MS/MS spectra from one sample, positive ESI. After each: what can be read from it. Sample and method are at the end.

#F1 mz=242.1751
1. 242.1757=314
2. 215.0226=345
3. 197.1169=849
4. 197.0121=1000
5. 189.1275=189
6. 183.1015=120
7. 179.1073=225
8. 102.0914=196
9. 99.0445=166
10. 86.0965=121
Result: Likely formula C13H20O3 ([M+NH4]+, ion C13H24NO3+). Elutes at 2.2 min.
Assigned peaks: 99.0445 C5H7O2+ (loss of C8H17NO); 179.1073 C11H15O2+ (loss of C2H9NO); 183.1015 C10H15O3+ (loss of C3H9N); 189.1275 C13H17O+ (loss of 2 H2O + NH3); 197.1169 C11H17O3+ (loss of C2H7N); 242.1757 C13H24NO3+ (precursor)

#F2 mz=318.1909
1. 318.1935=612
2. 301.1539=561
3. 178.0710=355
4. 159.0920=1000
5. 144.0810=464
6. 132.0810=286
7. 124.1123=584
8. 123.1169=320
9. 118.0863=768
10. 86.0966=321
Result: The ion is C15H28NO6+. This scan alone may not settle the call. Elutes at 2.1 min.
Assigned peaks: 123.1169 C9H15+ (loss of C6H13NO6); 178.0710 C6H12NO5+ (loss of C9H16O); 318.1935 C15H28NO6+ (precursor)

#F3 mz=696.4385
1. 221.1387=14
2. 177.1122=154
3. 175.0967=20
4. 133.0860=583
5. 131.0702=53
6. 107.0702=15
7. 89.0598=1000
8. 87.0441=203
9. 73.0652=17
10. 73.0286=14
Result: [M+NH4]+ of C30H62O16, probably HO-PEG15-OH, OCCOCCOCCOCCOCCOCCOCCOCCOCCOCCOCCOCCOCCOCCOCCO. Likely class: Organooxygen compounds. Elutes at 2.3 min.
Assigned peaks: 87.0441 C4H7O2+; 89.0598 C4H9O2+ from *CCOCCO; 131.0702 C6H11O3+; 133.0860 C6H13O3+ from *CCOCCOCCO; 177.1122 C8H17O4+ from *CCOCCOCCOCCO
Ranked candidates for C30H62O16 [M+NH4]+: HO-PEG15-OH, OCCOCCOCCOCCOCCOCCOCCOCCOCCOCCOCCOCCOCCOCCOCCO 89%; none of these 11%

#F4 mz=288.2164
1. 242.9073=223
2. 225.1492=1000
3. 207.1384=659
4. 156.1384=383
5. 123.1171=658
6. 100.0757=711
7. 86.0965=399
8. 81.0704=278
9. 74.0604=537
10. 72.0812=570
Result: Ion formula probably C15H30NO4+. Elutes at 2.4 min.
Assigned peaks: 81.0704 C6H9+; 123.1171 C9H15+ (loss of C6H15NO4); 156.1384 C9H18NO+ (loss of C6H12O3); 207.1384 C13H19O2+ (loss of C2H11NO2); 225.1492 C13H21O3+ (loss of C2H9NO)

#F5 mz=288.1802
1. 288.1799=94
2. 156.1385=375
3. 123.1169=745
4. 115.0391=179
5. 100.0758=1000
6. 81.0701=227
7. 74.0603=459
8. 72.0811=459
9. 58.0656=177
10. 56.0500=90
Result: [M+H]+ of C14H25NO5, probably COC(=O)CCC(=O)OC1CC(C)(C)N(O)C(C)(C)C1. Elutes at 2.4 min.
Assigned peaks: 56.0500 C3H6N+; 58.0656 C3H8N+; 72.0811 C4H10N+; 74.0603 C3H8NO+; 81.0701 C6H9+; 100.0758 C5H10NO+ (loss of C9H16O4); 115.0391 C5H7O3+ from *C(=O)CCC(=O)OC; 123.1169 C9H15+ (loss of C5H11NO5); 156.1385 C9H18NO+ from *C1CC(C)(C)N(O)C(C)(C)C1; 288.1799 C14H26NO5+ (precursor)
Ranked candidates for C14H25NO5 [M+H]+: COC(=O)CCC(=O)OC1CC(C)(C)N(O)C(C)(C)C1 73%; none of these 27%

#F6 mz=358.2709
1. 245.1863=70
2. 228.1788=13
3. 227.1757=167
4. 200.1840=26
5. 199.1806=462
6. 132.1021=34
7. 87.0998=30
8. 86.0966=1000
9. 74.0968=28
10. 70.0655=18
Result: Likely formula C18H35N3O4 ([M+H]+, ion C18H36N3O4+). Elutes at 2.3 min.
Assigned peaks: 86.0966 C5H12N+; 199.1806 C11H23N2O+ (loss of C7H13NO3); 227.1757 C12H23N2O2+ (loss of C6H13NO2); 245.1863 C12H25N2O3+ (loss of C6H11NO)
Ranked candidates for C18H35N3O4 [M+H]+: Leu-leu-leu, CC(C)CC(N)C(=O)NC(CC(C)C)C(=O)NC(CC(C)C)C(=O)O 15%; Ile-Ile-Ile, CCC(C)C(N)C(=O)NC(C(=O)NC(C(=O)O)C(C)CC)C(C)CC 4%; none of these 81%

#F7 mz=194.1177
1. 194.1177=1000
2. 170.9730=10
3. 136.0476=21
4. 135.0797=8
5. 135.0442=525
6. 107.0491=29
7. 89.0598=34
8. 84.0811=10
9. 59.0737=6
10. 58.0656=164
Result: Likely formula C11H16NO2 ([M]+, ion C11H16NO2+). Elutes at 2.3 min.
Assigned peaks: 58.0656 C3H8N+ (loss of C8H8O2); 107.0491 C7H7O+ (loss of C4H9NO); 135.0442 C8H7O2+ (loss of C3H9N); 194.1177 C11H16NO2+ (precursor)
Ranked candidates for C11H16NO2 [M]+: (4-carboxyphenyl)methyl-trimethylazanium, C[N+](C)(C)Cc1ccc(C(=O)O)cc1 57%; (3-carboxyphenyl)methyl-trimethylazanium, C[N+](C)(C)Cc1cccc(C(=O)O)c1 6%; none of these 37%

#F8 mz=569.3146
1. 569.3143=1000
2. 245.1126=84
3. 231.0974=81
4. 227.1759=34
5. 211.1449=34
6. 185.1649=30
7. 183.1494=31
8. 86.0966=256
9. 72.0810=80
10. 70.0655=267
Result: Fragments with one fitting formula: 86.0966 C5H12N+, 72.0810 C4H10N+, 70.0655 C4H8N+. Commonly read as 86.0966 (leucine or isoleucine immonium), 70.0655 (proline immonium), though other structures fit. No confident formula. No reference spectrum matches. Elutes at 2.1 min.

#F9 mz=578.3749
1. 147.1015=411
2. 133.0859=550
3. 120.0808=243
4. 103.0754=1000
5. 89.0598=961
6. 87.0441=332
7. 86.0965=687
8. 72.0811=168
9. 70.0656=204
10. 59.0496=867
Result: The ion is C25H56NO13+. Likely class: Organooxygen compounds. This scan alone may not settle the call. Elutes at 2.3 min.
Assigned peaks: 59.0496 C3H7O+; 87.0441 C4H7O2+; 89.0598 C4H9O2+; 103.0754 C5H11O2+; 133.0859 C6H13O3+; 147.1015 C7H15O3+

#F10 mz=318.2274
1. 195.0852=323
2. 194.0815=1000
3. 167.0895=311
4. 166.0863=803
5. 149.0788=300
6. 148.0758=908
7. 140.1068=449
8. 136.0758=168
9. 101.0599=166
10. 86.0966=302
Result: The ion is C16H32NO5+. This scan alone may not settle the call. Elutes at 2.5 min.
Assigned peaks: 101.0599 C5H9O2+; 166.0863 C9H12NO2+ (loss of C7H20O3)

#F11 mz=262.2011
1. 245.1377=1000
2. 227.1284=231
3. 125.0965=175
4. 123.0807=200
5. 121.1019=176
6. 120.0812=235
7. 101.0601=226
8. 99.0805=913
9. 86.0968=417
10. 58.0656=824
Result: Ion formula probably C13H28NO4+. Elutes at 2.4 min.
Assigned peaks: 58.0656 C3H8N+; 86.0968 C5H12N+ (loss of C8H16O4); 99.0805 C6H11O+ (loss of C7H17NO3); 101.0601 C5H9O2+ (loss of C8H19NO2); 120.0812 C8H10N+ (loss of C5H18O4); 121.1019 C9H13+ (loss of C4H15NO4); 123.0807 C8H11O+ (loss of C5H17NO3); 125.0965 C8H13O+ (loss of C5H15NO3)

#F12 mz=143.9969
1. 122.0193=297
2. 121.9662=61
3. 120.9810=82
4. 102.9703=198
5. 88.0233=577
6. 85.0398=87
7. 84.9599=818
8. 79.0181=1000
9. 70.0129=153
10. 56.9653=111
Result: Fragments with one fitting formula: 79.0181 C5H3O+. No confident formula. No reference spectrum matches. Elutes at 2.5 min.

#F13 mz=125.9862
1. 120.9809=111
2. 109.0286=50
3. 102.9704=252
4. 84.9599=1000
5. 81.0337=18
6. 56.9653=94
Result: Likely calcium adduct ion: CaC3H4NO2+. Elutes at 2.4 min.

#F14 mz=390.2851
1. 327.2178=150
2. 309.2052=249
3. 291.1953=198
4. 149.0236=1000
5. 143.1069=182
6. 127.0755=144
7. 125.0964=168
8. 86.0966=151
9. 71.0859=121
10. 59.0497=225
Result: Ion formula probably C20H40NO6+. This scan alone may not settle the call. Elutes at 2.5 min.
Assigned peaks: 59.0497 C3H7O+; 71.0859 C5H11+; 125.0964 C8H13O+; 127.0755 C7H11O2+; 143.1069 C8H15O2+; 149.0236 C8H5O3+; 291.1953 C18H27O3+ (loss of C2H13NO3); 309.2052 C18H29O4+ (loss of C2H11NO2); 327.2178 C18H31O5+ (loss of C2H9NO)

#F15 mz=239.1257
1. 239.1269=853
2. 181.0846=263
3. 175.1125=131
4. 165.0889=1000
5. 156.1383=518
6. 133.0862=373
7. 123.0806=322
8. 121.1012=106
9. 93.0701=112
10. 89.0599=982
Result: Likely formula C11H20O4 ([M+Na]+, ion C11H20NaO4+). This scan alone may not settle the call. Elutes at 2.4 min.
Assigned peaks: 89.0599 C4H9O2+ (loss of C7H11NaO2); 93.0701 C7H9+ (loss of C4H11NaO4); 121.1012 C9H13+ (loss of C2H7NaO4); 123.0806 C8H11O+ (loss of C3H9NaO3); 133.0862 C6H13O3+ (loss of C5H7NaO); 165.0889 C8H14NaO2+ (loss of C3H6O2); 181.0846 C8H14NaO3+ (loss of C3H6O); 239.1269 C11H20NaO4+ (precursor)

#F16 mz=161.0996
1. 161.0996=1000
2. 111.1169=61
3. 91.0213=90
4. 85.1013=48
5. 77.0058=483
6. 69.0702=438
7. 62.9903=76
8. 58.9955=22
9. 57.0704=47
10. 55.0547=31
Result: Likely formula C8H16OS ([M+H]+, ion C8H17OS+). Elutes at 2.3 min.
Assigned peaks: 55.0547 C4H7+ (loss of C4H10OS); 57.0704 C4H9+ (loss of C4H8OS); 58.9955 C2H3S+ (loss of C6H14O); 62.9903 CH3OS+ (loss of C7H14); 69.0702 C5H9+ (loss of C3H8OS); 77.0058 C2H5OS+ (loss of C6H12); 85.1013 C6H13+ (loss of C2H4OS); 91.0213 C3H7OS+ (loss of C5H10); 111.1169 C8H15+ (loss of H2OS); 161.0996 C8H17OS+ (precursor)
Ranked candidates for C8H16OS [M+H]+: 1-sulfinyloctane, CCCCCCCC=S=O 22%; 3-butyl-1-oxido-2,3,4,5-tetrahydrothiophen-1-ium, CCCCC1CC[S+]([O-])C1 4%; 2,4,6-trimethylthiane 1-oxide, CC1CC(C)S(=O)C(C)C1 4%; none of these 70%

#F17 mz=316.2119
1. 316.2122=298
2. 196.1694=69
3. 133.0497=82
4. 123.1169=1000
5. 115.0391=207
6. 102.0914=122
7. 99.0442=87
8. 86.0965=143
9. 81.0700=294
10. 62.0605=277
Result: Likely formula C16H29NO5 ([M+H]+, ion C16H30NO5+). Likely class: Fatty Acyls. Elutes at 2.3 min.
Assigned peaks: 62.0605 C2H8NO+; 81.0700 C6H9+; 86.0965 C5H12N+; 99.0442 C5H7O2+; 102.0914 C5H12NO+; 115.0391 C5H7O3+; 123.1169 C9H15+ (loss of C7H15NO5); 133.0497 C5H9O4+ (loss of C11H21NO); 196.1694 C12H22NO+ (loss of C4H8O4); 316.2122 C16H30NO5+ (precursor)
Ranked candidates for C16H29NO5 [M+H]+: COC(=O)CCC(=O)OC1CC(C)(C)N(CCO)C(C)(C)C1 (in silico) 16%; COC(=O)CCC(=O)OCCN1C(C)(C)CC(O)CC1(C)C 6%; none of these 78%

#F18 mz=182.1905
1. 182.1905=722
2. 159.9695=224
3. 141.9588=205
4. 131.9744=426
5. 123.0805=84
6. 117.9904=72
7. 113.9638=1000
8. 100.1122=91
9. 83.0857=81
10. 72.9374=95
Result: Ion formula probably C12H24N+. Some main peaks are unassigned, so the spectrum may be mixed. Elutes at 2.2 min.

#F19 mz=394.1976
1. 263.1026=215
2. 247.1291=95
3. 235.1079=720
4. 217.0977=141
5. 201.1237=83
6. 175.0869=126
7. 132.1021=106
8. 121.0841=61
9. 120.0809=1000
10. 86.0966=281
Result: Likely formula C19H27N3O6 ([M+H]+, ion C19H28N3O6+). Likely class: Polypeptides. Elutes at 2.2 min.
Assigned peaks: 86.0966 C5H12N+; 120.0809 C8H10N+; 132.1021 C6H14NO2+; 175.0869 C10H11N2O+; 201.1237 C9H17N2O3+ (loss of C10H11NO3); 217.0977 C12H13N2O2+ (loss of C7H15NO4); 235.1079 C12H15N2O3+ (loss of C7H13NO3); 247.1291 C10H19N2O5+ (loss of C9H9NO); 263.1026 C13H15N2O4+ (loss of C6H13NO2)
Ranked candidates for C19H27N3O6 [M+H]+: Asp-Phe-Leu, CC(C)CC(NC(=O)C(Cc1ccccc1)NC(=O)C(N)CC(=O)O)C(=O)O 30%; Asp-Phe-Ile, CCC(C)C(NC(=O)C(Cc1ccccc1)NC(=O)C(N)CC(=O)O)C(=O)O 18%; none of these 52%

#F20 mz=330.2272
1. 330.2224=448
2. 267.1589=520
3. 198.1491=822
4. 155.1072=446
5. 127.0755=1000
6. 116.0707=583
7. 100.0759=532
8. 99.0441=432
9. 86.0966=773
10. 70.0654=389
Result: Ion formula probably C17H32NO5+. Elutes at 2.1 min.
Assigned peaks: 70.0654 C4H8N+; 86.0966 C5H12N+; 99.0441 C5H7O2+; 100.0759 C5H10NO+; 116.0707 C5H10NO2+; 127.0755 C7H11O2+; 155.1072 C9H15O2+ (loss of C8H17NO3); 198.1491 C11H20NO2+ (loss of C6H12O3); 267.1589 C15H23O4+ (loss of C2H9NO)
Ranked candidates: Arteether, CCOC1OC2OC3(C)CCC4C(C)CCC(C1C)C24OO3 as [M+NH4]+ 10%; 2-[(10-methoxy-10-oxodecanoyl)amino]-4-methylpentanoic acid, COC(=O)CCCCCCCCC(=O)NC(CC(C)C)C(=O)O as [M+H]+ 5%; none of these 85%

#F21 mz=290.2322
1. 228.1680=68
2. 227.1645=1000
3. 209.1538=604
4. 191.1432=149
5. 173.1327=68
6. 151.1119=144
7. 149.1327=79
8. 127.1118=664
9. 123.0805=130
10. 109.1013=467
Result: Likely formula C15H28O4 ([M+NH4]+, ion C15H32NO4+). Elutes at 2.2 min.
Assigned peaks: 109.1013 C8H13+ (loss of C7H19NO4); 123.0805 C8H11O+ (loss of C7H21NO3); 127.1118 C8H15O+ (loss of C7H17NO3); 149.1327 C11H17+ (loss of C4H15NO4); 151.1119 C10H15O+ (loss of C5H17NO3); 173.1327 C13H17+ (loss of C2H15NO4); 191.1432 C13H19O+ (loss of C2H13NO3); 209.1538 C13H21O2+ (loss of C2H11NO2); 227.1645 C13H23O3+ (loss of C2H9NO)

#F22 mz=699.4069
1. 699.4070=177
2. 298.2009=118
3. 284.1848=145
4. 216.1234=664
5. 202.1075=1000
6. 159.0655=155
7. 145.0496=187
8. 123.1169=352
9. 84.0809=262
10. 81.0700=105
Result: Ion formula probably C36H55N6O8+. Another ion of the same compound would help confirm this. Elutes at 2.1 min.
Assigned peaks: 81.0700 C6H9+; 84.0809 C5H10N+; 123.1169 C9H15+; 145.0496 C6H9O4+; 159.0655 C7H11O4+; 202.1075 C9H16NO4+; 298.2009 C16H28NO4+; 699.4070 C36H55N6O8+ (precursor)

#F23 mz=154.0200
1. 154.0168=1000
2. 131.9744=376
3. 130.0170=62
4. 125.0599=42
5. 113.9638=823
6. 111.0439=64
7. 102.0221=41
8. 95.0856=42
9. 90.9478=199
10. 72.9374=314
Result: Reads as inorganic or metal-containing ion. Elutes at 2.4 min.

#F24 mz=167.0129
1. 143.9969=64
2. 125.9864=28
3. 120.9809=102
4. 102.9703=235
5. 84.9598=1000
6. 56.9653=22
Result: Reads as inorganic or metal-containing ion. Elutes at 2.2 min.

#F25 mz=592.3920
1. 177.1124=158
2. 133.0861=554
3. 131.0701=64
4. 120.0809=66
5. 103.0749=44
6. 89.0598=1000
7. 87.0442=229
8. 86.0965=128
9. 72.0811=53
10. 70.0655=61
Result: Likely formula C26H54O13 ([M+NH4]+, ion C26H58NO13+). Likely class: Organooxygen compounds. Elutes at 2.3 min.
Assigned peaks: 87.0442 C4H7O2+; 89.0598 C4H9O2+; 103.0749 C5H11O2+; 131.0701 C6H11O3+; 133.0861 C6H13O3+; 177.1124 C8H17O4+
Ranked candidates for C26H54O13 [M+NH4]+: CCOCCOCCOCCOCCOCCOCCOCCOCCOCCOCCOCCOCCO 16%; OCCOCCOCCOCCOCCOCCCCOCCOCCOCCOCCOCCOCCO 9%; none of these 75%

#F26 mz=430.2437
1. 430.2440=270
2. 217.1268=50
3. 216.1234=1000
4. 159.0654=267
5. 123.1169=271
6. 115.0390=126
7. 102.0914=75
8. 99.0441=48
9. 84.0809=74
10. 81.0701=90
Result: [M+H]+ of C21H35NO8, probably COC(=O)CCC(=O)OCCN1C(C)(C)CC(OC(=O)CCC(=O)OC)CC1(C)C. Likely class: Carboxylic acids and derivatives. Elutes at 2.2 min.
Assigned peaks: 81.0701 C6H9+; 84.0809 C5H10N+ tetrahydropyridinium (piperidine type); 99.0441 C5H7O2+; 102.0914 C5H12NO+; 115.0390 C5H7O3+ from *C(=O)CCC(=O)OC; 123.1169 C9H15+; 159.0654 C7H11O4+ from *CCOC(=O)CCC(=O)OC; 216.1234 C10H18NO4+; 430.2440 C21H36NO8+ (precursor)
Ranked candidates for C21H35NO8 [M+H]+: COC(=O)CCC(=O)OCCN1C(C)(C)CC(OC(=O)CCC(=O)OC)CC1(C)C 78%; none of these 22%

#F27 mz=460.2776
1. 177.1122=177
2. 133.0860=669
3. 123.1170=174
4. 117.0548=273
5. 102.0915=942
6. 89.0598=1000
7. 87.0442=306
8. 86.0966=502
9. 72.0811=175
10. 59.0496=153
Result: Ion formula probably C19H42NO11+. Elutes at 2.2 min.
Assigned peaks: 59.0496 C3H7O+; 87.0442 C4H7O2+; 89.0598 C4H9O2+; 117.0548 C5H9O3+; 123.1170 C9H15+; 133.0860 C6H13O3+; 177.1122 C8H17O4+

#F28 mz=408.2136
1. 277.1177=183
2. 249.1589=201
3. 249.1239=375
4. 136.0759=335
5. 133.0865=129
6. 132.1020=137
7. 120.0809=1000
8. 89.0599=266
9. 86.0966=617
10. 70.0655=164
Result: Tentatively Glu-Ile-Phe, CCC(C)C(NC(=O)C(N)CCC(=O)O)C(=O)NC(Cc1ccccc1)C(=O)O or a related isomer (C20H29N3O6, [M+H]+). Likely class: Polypeptides. Elutes at 2.2 min.
Assigned peaks: 70.0655 C4H8N+; 86.0966 C5H12N+; 89.0599 C4H9O2+; 120.0809 C8H10N+; 132.1020 C6H14NO2+; 133.0865 C6H13O3+; 136.0759 C8H10NO+; 249.1239 C13H17N2O3+ (loss of C7H13NO3); 249.1589 C14H21N2O2+ (loss of C6H9NO4); 277.1177 C14H17N2O4+ (loss of C6H13NO2)
Ranked candidates for C20H29N3O6 [M+H]+: Glu-Phe-Ile, CCC(C)C(NC(=O)C(Cc1ccccc1)NC(=O)C(N)CCC(=O)O)C(=O)O 10%; Glu-Ile-Phe, CCC(C)C(NC(=O)C(N)CCC(=O)O)C(=O)NC(Cc1ccccc1)C(=O)O 7%; none of these 83%

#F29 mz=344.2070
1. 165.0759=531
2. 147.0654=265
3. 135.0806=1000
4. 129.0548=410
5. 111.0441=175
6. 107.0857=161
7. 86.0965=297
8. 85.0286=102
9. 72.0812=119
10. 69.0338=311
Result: Ion formula probably C17H30NO6+. Elutes at 2.2 min.
Assigned peaks: 69.0338 C4H5O+; 85.0286 C4H5O2+; 107.0857 C8H11+; 111.0441 C6H7O2+; 129.0548 C6H9O3+; 135.0806 C9H11O+; 147.0654 C6H11O4+ (loss of C11H19NO2); 165.0759 C6H13O5+ (loss of C11H17NO)

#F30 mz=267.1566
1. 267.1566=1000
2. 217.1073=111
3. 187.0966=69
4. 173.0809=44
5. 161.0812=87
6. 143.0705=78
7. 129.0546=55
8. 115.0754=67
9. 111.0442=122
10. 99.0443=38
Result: Ion formula probably C13H24NaO4+. This scan alone may not settle the call. Elutes at 2.2 min.
Assigned peaks: 99.0443 C5H7O2+ (loss of C8H17NaO2); 111.0442 C6H7O2+ (loss of C7H17NaO2); 115.0754 C6H11O2+ (loss of C7H13NaO2); 129.0546 C6H9O3+ (loss of C7H15NaO); 143.0705 C7H11O3+ (loss of C6H13NaO); 161.0812 C7H13O4+ (loss of C6H11Na); 173.0809 C8H13O4+ (loss of C5H11Na); 187.0966 C9H15O4+ (loss of C4H9Na); 267.1566 C13H24NaO4+ (precursor)
Ranked candidates for C13H24O4 [M+Na]+: 2-[7-(1,3-dioxolan-2-yl)heptan-2-yl]-1,3-dioxolane, CC(CCCCCC1OCCO1)C1OCCO1 12%; 2-[7-(1,3-dioxolan-2-yl)heptyl]-1,3-dioxolane, C(CCCC1OCCO1)CCCC1OCCO1 4%; none of these 84%

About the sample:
Source given for the study: environmental samples
Acquired on: Q Exactive
Preparation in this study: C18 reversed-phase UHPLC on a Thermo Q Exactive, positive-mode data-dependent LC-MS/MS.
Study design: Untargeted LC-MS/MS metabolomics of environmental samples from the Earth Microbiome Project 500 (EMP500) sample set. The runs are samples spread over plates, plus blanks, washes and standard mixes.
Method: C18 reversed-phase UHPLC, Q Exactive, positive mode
Dataset: EMP 500 Metabolomics
